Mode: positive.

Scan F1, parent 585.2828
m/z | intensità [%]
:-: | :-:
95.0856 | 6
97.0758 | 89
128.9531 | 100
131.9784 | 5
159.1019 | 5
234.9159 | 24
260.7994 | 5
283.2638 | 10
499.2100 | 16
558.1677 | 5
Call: By mass alone: 159.1019 C8H15O3+, 97.0758 C5H9N2+, 95.0856 C7H11+. Formula: undetermined. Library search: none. Observed at 20.2 min.

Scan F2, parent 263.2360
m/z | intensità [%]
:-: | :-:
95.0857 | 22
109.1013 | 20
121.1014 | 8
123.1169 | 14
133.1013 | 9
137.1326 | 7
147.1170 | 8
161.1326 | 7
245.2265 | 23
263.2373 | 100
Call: Precursor loses H2O to 245.2265. Fragments: 245.2265 C18H29+, 95.0857 C7H11+. The ion is C18H31O+. Observed at 20.6 min.

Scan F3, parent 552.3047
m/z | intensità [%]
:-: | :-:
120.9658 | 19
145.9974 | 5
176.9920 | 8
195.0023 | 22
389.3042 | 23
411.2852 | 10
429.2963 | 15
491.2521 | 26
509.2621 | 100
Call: Tentatively the lipid LPE 22:4 (C27H48NO7P, [M+Na]+). Observed at 20.0 min.

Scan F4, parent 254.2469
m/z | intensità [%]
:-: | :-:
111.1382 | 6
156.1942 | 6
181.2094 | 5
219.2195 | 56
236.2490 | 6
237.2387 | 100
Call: The ion is C16H32NO+. This scan alone may not settle the call. Some main peaks are unassigned, so the spectrum may be mixed. Observed at 20.4 min.

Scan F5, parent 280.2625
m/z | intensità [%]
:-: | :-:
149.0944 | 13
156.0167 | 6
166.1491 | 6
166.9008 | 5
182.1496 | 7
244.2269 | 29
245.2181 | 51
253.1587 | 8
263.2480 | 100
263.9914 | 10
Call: The ion is C18H34NO+. This scan alone may not settle the call. Some main peaks are unassigned, so the spectrum may be mixed. Observed at 20.4 min.

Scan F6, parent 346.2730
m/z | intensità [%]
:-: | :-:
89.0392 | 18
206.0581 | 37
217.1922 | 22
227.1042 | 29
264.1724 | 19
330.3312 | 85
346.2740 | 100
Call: Ion formula probably C22H36NO2+. Some main peaks are unassigned, so the spectrum may be mixed. Observed at 20.4 min.

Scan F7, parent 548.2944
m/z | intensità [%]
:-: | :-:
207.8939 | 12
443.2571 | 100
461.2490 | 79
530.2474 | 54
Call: The ion is C24H48NNaO9P+. This scan alone may not settle the call. Observed at 19.8 min.

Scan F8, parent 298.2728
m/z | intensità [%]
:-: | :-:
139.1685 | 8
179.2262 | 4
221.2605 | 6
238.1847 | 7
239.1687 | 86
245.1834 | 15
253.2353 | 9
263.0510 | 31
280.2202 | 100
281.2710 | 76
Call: C18H36NO2+; most likely C18H35NO2 as [M+H]+. No structure assigned. Some main peaks are unassigned, so the spectrum may be mixed. Observed at 19.8 min.

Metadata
Organism: Mus musculus
Acquired on: LTQ Orbitrap Velos
Run details: extract: MPLEx chloroform/methanol, lipid phase; method: LC-MS/MS lipidomics, positive mode, C18 150 mm; treatment: mock (PBS); time: 1 days; strain: C57BL/6J; material: brain cortex
Title: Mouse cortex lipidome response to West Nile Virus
